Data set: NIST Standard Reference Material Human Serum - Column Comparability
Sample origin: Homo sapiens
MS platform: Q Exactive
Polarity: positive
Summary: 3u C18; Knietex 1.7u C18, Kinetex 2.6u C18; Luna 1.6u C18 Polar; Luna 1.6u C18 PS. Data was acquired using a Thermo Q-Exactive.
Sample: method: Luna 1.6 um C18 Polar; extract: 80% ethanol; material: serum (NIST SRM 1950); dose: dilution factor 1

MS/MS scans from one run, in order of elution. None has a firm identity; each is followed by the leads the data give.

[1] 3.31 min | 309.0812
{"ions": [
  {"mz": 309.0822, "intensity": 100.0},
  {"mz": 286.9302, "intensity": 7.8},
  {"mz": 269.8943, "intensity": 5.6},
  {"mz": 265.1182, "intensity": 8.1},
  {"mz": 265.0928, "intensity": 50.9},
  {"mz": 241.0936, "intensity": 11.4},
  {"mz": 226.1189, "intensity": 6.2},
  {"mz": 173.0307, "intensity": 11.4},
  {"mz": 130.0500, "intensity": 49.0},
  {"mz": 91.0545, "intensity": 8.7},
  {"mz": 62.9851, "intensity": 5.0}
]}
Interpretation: Mass differences fit CO2 to 265.0928. Small ions: 130.0500 C5H8NO3+, 91.0545 C7H7+. Possible markers: 91.0545 (benzyl or tropylium). No formula scored well. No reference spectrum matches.

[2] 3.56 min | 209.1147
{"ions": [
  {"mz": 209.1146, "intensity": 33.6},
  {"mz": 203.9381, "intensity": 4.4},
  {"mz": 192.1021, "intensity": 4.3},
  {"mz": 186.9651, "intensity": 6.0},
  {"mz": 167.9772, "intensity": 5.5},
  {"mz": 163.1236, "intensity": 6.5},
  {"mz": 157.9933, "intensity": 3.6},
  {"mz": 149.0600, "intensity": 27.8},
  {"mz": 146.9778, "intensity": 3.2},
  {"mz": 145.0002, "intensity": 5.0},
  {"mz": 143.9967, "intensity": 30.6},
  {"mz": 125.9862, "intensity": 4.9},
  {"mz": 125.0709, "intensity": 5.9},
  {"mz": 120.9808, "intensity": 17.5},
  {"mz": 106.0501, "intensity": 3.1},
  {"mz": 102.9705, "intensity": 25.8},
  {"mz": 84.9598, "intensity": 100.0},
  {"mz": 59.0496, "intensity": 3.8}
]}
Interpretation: Tentative composition C10H18NaO3+. This spectrum alone may not be enough to confirm it. Much of the strong signal is not assigned to this ion.

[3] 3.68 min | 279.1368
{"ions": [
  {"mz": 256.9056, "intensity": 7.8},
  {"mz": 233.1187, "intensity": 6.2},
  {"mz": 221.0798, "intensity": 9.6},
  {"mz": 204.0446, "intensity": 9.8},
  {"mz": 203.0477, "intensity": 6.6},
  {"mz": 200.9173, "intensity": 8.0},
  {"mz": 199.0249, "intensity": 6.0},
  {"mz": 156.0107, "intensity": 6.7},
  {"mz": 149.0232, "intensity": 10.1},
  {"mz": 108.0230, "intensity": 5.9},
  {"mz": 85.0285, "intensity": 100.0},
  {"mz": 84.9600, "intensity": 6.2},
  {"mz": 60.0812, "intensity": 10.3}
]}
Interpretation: Tentative composition C11H23N2O4S+. Confidence 0.66.
Peaks: 60.0812: C3H10N+; 85.0285: C4H5O2+; 149.0232: C8H5O3+

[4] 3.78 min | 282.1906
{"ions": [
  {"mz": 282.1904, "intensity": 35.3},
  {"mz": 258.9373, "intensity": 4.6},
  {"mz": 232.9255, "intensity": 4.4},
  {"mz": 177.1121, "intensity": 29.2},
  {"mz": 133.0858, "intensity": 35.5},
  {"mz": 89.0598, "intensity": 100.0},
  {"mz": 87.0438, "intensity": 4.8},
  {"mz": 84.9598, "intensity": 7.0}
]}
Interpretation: Likely 18-Crown-6, C1COCCOCCOCCOCCOCCO1 (C12H24O6, [M+NH4]+). Class: Organooxygen compounds. Confidence 0.79.
Ranked candidates for C12H24O6 [M+NH4]+: 18-Crown-6, C1COCCOCCOCCOCCOCCO1, p=0.79; none of these, p=0.21
Peaks: 87.0438: C4H7O2+; 89.0598: C4H9O2+; 133.0858: C6H13O3+; 177.1121: C8H17O4+; 282.1904: C12H28NO6+ (precursor)

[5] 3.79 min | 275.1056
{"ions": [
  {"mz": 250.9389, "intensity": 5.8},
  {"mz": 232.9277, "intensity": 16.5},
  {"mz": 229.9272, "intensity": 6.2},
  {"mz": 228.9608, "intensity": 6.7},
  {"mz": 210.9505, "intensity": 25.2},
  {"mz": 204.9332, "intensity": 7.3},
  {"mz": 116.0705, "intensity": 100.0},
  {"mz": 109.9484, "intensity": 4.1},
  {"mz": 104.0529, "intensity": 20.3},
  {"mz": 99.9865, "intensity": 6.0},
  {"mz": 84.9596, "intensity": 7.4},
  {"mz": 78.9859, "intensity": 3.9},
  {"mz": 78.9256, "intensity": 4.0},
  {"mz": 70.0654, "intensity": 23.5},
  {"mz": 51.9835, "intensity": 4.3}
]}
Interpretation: Small ions: 116.0705 C5H10NO2+, 70.0654 C4H8N+. Possible markers: 70.0654 (proline immonium). Ranked ion formulas (unconfirmed): C11H19N2O4S+ 0.15. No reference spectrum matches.

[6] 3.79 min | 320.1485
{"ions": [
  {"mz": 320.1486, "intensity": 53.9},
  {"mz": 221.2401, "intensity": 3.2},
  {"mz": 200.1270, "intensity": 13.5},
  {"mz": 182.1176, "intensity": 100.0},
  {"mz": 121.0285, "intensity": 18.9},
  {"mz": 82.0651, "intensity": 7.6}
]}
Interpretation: Ion C17H22NO5+, likely [M+H]+ of C17H21NO5; structure open. Class: Benzene and substituted derivatives. Confidence 0.77.
Ranked candidates for C17H21NO5 [M+H]+: COC(=O)C1C(OC(=O)c2ccc(O)cc2)CC2CCC1N2C, p=0.18; COC(=O)C1C(OC(=O)c2cccc(O)c2)CC2CCC1N2C, p=0.06; none of these, p=0.76
Peaks: 82.0651: C5H8N+; 121.0285: C7H5O2+; 182.1176: C10H16NO2+; 320.1486: C17H22NO5+ (precursor)

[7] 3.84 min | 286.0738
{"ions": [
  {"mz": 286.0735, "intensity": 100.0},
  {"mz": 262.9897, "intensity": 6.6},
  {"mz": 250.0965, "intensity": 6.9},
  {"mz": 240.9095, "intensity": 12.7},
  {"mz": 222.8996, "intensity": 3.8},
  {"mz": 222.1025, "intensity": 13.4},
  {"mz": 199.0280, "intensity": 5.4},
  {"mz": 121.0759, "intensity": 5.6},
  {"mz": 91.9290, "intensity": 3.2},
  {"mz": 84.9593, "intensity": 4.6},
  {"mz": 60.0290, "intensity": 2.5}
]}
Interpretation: Ion C15H13ClN3O+, likely [M+H]+ of C15H12ClN3O; structure open.

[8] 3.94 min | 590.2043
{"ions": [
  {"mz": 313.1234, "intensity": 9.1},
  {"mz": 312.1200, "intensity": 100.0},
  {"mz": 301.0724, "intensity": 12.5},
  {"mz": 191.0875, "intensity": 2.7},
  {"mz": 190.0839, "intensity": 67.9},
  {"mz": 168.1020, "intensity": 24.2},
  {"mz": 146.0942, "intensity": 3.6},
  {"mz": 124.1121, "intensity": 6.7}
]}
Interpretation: Small ions: 168.1020 C9H14NO2+, 124.1121 C8H14N+. No formula scored well. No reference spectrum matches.

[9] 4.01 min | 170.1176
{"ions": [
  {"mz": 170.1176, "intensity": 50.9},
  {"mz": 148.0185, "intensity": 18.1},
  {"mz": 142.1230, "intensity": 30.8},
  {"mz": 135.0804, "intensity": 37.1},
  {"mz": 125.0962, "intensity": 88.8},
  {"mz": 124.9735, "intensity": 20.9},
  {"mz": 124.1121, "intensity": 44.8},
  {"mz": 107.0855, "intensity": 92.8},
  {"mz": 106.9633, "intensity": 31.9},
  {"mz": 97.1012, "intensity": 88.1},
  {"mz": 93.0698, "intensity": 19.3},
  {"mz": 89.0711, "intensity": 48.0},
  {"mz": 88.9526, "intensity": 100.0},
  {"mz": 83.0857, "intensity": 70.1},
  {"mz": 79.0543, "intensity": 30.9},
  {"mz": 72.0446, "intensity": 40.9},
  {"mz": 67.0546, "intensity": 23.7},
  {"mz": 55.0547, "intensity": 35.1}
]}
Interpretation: Composition C9H16NO2+; not identified further. Confidence 0.98.
Peaks: 55.0547: C4H7+; 67.0546: C5H7+; 72.0446: C3H6NO+; 79.0543: C6H7+; 83.0857: C6H11+; 93.0698: C7H9+; 97.1012: C7H13+; 107.0855: C8H11+; 124.1121: C8H14N+; 125.0962: C8H13O+; 135.0804: C9H11O+; 142.1230: C8H16NO+; 170.1176: C9H16NO2+ (precursor)

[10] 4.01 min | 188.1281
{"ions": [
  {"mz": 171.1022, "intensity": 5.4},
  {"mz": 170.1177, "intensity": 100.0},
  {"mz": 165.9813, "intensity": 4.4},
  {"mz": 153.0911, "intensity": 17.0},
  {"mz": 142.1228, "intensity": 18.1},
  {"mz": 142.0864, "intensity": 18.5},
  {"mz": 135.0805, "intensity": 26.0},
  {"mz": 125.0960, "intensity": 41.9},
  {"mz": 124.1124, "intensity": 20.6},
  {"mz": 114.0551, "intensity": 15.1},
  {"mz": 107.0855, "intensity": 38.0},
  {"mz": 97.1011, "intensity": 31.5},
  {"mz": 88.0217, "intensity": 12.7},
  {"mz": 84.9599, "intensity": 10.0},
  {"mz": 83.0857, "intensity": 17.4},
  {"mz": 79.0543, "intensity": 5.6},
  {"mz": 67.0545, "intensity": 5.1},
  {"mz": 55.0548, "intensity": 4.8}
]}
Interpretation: [M+H]+ of C9H17NO3; best candidate, uncertain: 9-amino-9-oxononanoic acid, NC(=O)CCCCCCCC(=O)O. Class: Fatty Acyls. Confidence 0.51.
Ranked candidates for C9H17NO3 [M+H]+: 9-amino-9-oxononanoic acid, NC(=O)CCCCCCCC(=O)O, p=0.51; 8-amino-7-oxononanoic acid, CC(N)C(=O)CCCCCC(=O)O, p=0.07; 8-amino-2-methyl-8-oxooctanoic acid, CC(CCCCCC(N)=O)C(=O)O, p=0.05; none of these, p=0.37
Peaks: 55.0548: C4H7+; 67.0545: C5H7+; 79.0543: C6H7+; 83.0857: C6H11+; 97.1011: C7H13+; 107.0855: C8H11+; 114.0551: C5H8NO2+; 124.1124: C8H14N+; 125.0960: C8H13O+; 135.0805: C9H11O+; 142.0864: C7H12NO2+; 142.1228: C8H16NO+; 153.0911: C9H13O2+; 170.1177: C9H16NO2+; 171.1022: C9H15O3+

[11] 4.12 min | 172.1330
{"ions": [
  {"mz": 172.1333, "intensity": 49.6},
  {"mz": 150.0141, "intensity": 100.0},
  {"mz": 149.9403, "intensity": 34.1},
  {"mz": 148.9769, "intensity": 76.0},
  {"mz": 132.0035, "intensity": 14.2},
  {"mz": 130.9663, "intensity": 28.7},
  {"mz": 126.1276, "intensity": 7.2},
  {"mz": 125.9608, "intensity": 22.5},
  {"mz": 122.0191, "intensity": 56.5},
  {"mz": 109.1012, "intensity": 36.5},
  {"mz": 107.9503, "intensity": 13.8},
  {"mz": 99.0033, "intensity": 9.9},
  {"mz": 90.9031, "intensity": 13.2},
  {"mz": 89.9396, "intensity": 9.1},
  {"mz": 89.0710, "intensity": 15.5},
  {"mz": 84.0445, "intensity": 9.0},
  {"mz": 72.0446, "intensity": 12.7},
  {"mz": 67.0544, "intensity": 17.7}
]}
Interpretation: Tentative composition C9H18NO2+. Much of the strong signal is not assigned to this ion.

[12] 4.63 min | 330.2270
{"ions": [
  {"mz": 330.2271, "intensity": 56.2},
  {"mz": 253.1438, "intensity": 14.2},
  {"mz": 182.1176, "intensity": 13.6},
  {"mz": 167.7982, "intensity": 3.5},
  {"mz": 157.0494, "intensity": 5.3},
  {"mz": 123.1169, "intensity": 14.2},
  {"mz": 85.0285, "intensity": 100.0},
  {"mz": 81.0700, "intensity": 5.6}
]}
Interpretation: Tentatively the lipid CAR 10:1;O (C17H31NO5, [M+H]+). Confidence 0.51.
Peaks: 81.0700: C6H9+; 85.0285: C4H5O2+; 123.1169: C9H15+; 157.0494: C7H9O4+; 182.1176: C10H16NO2+; 253.1438: C14H21O4+; 330.2271: C17H32NO5+ (precursor)

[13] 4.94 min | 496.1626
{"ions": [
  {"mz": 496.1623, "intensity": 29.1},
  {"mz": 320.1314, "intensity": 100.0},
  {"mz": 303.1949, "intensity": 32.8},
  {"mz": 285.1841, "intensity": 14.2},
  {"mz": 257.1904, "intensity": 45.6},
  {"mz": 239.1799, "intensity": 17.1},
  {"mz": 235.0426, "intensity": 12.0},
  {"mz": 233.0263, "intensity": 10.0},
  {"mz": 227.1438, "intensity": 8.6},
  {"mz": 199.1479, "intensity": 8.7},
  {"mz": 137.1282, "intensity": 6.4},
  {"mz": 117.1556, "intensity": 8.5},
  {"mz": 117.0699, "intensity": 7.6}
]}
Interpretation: Mass differences fit C6H8O6 to 320.1314. Small ions: 117.0699 C9H9+. Ranked ion formulas (unconfirmed): C23H30NO9S+ 0.26. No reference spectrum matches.

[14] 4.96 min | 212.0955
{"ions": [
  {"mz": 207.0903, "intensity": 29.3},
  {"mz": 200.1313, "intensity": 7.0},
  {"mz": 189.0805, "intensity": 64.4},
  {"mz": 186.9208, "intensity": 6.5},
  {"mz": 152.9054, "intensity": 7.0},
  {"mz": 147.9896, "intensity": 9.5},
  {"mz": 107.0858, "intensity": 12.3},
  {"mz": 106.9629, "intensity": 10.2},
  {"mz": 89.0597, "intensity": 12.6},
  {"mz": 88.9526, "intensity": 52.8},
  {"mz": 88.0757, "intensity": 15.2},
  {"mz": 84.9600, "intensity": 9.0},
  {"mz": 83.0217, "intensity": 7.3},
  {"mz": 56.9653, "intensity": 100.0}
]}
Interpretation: Small ions: 107.0858 C8H11+, 89.0597 C4H9O2+, 88.0757 C4H10NO+. No formula scored well. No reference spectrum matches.

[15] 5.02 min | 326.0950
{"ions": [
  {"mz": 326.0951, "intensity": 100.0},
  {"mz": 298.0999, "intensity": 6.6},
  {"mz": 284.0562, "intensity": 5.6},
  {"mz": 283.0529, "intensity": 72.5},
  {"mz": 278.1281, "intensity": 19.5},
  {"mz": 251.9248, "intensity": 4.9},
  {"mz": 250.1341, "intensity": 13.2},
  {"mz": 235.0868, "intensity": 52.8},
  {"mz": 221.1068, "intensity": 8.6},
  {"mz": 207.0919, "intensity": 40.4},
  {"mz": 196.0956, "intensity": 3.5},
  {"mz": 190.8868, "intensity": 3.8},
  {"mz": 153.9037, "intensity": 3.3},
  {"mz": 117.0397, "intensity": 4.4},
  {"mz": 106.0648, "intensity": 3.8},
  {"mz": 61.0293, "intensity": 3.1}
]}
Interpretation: Tentative composition C17H16N3O2S+. Confidence 0.80.
Peaks: 61.0293: C2H5O2+; 106.0648: C7H8N+; 207.0919: C14H11N2+; 221.1068: C15H13N2+; 235.0868: C15H11N2O+; 250.1341: C16H16N3+; 278.1281: C17H16N3O+; 283.0529: C15H11N2O2S+; 298.0999: C16H16N3OS+; 326.0951: C17H16N3O2S+ (precursor)
